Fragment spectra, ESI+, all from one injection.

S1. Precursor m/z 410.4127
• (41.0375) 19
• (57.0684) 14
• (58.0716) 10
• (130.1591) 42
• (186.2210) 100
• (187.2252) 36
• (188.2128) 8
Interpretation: Fragments with one fitting formula: 130.1591 C8H20N+, 41.0375 C3H5+. tR 7.7 min.

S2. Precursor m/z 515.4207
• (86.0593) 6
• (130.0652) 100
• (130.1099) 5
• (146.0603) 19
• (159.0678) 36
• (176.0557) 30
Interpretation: Ion formula C32H55N2O3+; adduct and structure open. A better scan would help confirm this. Confidence 0.90. tR 7.0 min.
Annotated peaks: 86.0593 = C4H8NO+; 130.0652 = C9H8N+; 146.0603 = C9H8NO+; 159.0678 = C10H9NO+•
Chance of each structure for C32H54N2O3 [M+H]+: 22-hydroxy-N-[2-(5-hydroxy-1H-indol-3-yl)ethyl]docosanamide, O=C(CCCCCCCCCCCCCCCCCCCCCO)NCCc1c[nH]c2ccc(O)cc12: 0.17; [2-(5-hydroxy-1H-indol-3-yl)ethylamino] docosanoate, CCCCCCCCCCCCCCCCCCCCCC(=O)ONCCc1c[nH]c2ccc(O)cc12: 0.05; something else: 0.78

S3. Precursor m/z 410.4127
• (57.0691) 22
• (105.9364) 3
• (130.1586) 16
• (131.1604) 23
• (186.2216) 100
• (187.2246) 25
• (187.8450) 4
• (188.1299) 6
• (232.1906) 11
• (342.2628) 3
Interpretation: Fragments with one fitting formula: 130.1586 C8H20N+, 57.0691 C4H9+. tR 7.4 min.

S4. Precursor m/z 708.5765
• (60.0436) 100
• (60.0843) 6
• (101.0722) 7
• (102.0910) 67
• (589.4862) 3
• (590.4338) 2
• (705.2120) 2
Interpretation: Fragments with one fitting formula: 60.0436 C2H6NO+. Formula candidates: C42H78NO7+ (63% of fragment height). tR 7.2 min.

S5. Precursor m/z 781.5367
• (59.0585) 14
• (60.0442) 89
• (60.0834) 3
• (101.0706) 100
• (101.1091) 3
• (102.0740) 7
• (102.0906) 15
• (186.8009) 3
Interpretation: Fragments with one fitting formula: 101.0706 C4H9N2O+, 60.0442 C2H6NO+. tR 7.1 min.

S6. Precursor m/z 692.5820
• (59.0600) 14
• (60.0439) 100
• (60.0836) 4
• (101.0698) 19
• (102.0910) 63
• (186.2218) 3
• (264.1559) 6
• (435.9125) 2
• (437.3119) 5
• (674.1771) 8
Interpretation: Fragments with one fitting formula: 101.0698 C4H9N2O+, 60.0439 C2H6NO+, 59.0600 C2H7N2+. tR 7.6 min.

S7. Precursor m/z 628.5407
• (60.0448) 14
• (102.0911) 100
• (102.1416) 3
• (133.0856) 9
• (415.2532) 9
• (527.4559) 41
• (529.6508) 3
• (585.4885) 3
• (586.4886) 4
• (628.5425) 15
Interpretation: Fragments with one fitting formula: 60.0448 C2H6NO+. Formula candidates: C37H75NO4P+ (64% of fragment height). tR 7.4 min.

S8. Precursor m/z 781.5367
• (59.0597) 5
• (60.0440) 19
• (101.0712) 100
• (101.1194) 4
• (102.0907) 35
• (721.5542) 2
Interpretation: Fragments with one fitting formula: 101.0712 C4H9N2O+, 60.0440 C2H6NO+, 59.0597 C2H7N2+. tR 7.1 min.

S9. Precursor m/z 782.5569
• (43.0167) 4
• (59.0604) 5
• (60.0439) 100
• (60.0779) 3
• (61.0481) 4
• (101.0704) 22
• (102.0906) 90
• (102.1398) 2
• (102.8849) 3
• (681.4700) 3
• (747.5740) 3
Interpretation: Fragments with one fitting formula: 101.0704 C4H9N2O+, 60.0439 C2H6NO+, 59.0604 C2H7N2+. tR 7.1 min.

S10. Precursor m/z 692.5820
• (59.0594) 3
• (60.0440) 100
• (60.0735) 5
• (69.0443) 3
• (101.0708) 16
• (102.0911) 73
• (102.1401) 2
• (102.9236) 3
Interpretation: Fragments with one fitting formula: 101.0708 C4H9N2O+, 60.0440 C2H6NO+. tR 7.6 min.

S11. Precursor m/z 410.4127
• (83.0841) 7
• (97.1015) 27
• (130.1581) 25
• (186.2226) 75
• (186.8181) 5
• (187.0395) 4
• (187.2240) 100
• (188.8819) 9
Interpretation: Fragments with one fitting formula: 130.1581 C8H20N+, 97.1015 C7H13+, 83.0841 C6H11+. tR 7.4 min.

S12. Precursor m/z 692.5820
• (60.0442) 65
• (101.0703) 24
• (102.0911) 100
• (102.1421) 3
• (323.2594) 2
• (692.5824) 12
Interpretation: Fragments with one fitting formula: 101.0703 C4H9N2O+, 60.0442 C2H6NO+. tR 7.6 min.

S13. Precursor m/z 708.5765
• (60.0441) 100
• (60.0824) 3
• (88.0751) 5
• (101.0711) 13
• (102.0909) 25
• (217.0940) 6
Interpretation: Fragments with one fitting formula: 101.0711 C4H9N2O+, 88.0751 C4H10NO+, 60.0441 C2H6NO+. tR 7.2 min.

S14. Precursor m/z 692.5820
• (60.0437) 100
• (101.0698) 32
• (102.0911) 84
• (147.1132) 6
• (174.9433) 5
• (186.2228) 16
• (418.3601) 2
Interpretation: Fragments with one fitting formula: 101.0698 C4H9N2O+, 60.0437 C2H6NO+. tR 7.7 min.

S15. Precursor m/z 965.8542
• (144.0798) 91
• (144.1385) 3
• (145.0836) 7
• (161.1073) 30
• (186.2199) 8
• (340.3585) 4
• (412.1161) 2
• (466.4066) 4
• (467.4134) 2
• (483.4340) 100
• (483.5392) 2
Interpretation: Tentative composition C64H109N4O2+. Another ion of the same compound would help confirm this. Confidence 0.84. tR 7.1 min.
Annotated peaks: 144.0798 = C10H10N+; 161.1073 = C10H13N2+; 186.2199 = C12H28N+; 340.3585 = C22H46NO+

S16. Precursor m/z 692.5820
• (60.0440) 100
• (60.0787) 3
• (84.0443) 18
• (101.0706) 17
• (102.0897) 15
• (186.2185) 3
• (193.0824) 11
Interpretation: Fragments with one fitting formula: 101.0706 C4H9N2O+, 84.0443 C4H6NO+, 60.0440 C2H6NO+. Commonly read as 84.0443 (glutamate or glutamine fragment), though other structures fit. tR 7.7 min.

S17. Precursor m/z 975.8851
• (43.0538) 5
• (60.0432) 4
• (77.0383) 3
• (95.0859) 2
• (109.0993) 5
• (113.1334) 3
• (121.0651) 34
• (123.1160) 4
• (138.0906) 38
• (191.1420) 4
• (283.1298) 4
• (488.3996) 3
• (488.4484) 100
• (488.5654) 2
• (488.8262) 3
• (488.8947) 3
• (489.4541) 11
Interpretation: Tentative composition C64H115N2O4+. Confidence 0.84. tR 7.3 min.
Annotated peaks: 43.0538 = C3H7+; 121.0651 = C8H9O+; 138.0906 = C8H12NO+; 488.4484 = C32H58NO2+

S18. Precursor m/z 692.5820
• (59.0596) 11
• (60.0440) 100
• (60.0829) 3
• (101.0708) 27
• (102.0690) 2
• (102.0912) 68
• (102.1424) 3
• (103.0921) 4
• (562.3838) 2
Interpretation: Fragments with one fitting formula: 101.0708 C4H9N2O+, 60.0440 C2H6NO+, 59.0596 C2H7N2+. tR 7.7 min.

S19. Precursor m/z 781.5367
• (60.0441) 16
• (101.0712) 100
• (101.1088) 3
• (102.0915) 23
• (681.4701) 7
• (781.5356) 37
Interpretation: Fragments with one fitting formula: 101.0712 C4H9N2O+, 60.0441 C2H6NO+. tR 7.1 min.

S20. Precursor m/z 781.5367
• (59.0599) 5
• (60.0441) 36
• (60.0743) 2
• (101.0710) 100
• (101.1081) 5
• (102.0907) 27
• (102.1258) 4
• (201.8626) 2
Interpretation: Fragments with one fitting formula: 101.1081 C5H13N2+, 101.0710 C4H9N2O+, 60.0441 C2H6NO+. tR 7.1 min.

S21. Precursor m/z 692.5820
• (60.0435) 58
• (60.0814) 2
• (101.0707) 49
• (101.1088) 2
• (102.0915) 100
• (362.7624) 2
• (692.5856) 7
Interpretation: Fragments with one fitting formula: 101.0707 C4H9N2O+, 60.0435 C2H6NO+. tR 7.7 min.

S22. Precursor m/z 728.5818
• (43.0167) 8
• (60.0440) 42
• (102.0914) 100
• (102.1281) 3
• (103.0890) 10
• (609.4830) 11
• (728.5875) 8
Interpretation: Formula candidates: C45H78NO6+ (87% of fragment height). If C45H78NO6+: assigned ions: 609.4830 C40H65O4+, 43.0167 C2H3O+. tR 7.5 min.

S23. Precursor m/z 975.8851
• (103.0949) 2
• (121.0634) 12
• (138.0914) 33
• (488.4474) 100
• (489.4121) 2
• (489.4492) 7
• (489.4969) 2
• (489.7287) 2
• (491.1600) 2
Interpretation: Tentative composition C64H115N2O4+. Confidence 0.84. tR 7.2 min.
Annotated peaks: 121.0634 = C8H9O+; 138.0914 = C8H12NO+; 488.4474 = C32H58NO2+

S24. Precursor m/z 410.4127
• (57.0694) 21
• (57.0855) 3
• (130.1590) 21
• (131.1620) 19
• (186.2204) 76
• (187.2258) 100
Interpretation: Fragments with one fitting formula: 130.1590 C8H20N+, 57.0694 C4H9+. tR 8.0 min.

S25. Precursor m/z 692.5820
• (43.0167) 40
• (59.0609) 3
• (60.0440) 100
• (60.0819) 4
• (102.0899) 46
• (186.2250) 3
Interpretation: Fragments with one fitting formula: 60.0440 C2H6NO+, 43.0167 C2H3O+. Formula candidates: C42H78NO6+ (75% of fragment height). tR 7.6 min.

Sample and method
Organism or sample type: Thapsia garganica
Preparation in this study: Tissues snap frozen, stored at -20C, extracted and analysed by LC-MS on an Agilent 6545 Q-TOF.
Data set: Thapsia Chemical Defense
Repository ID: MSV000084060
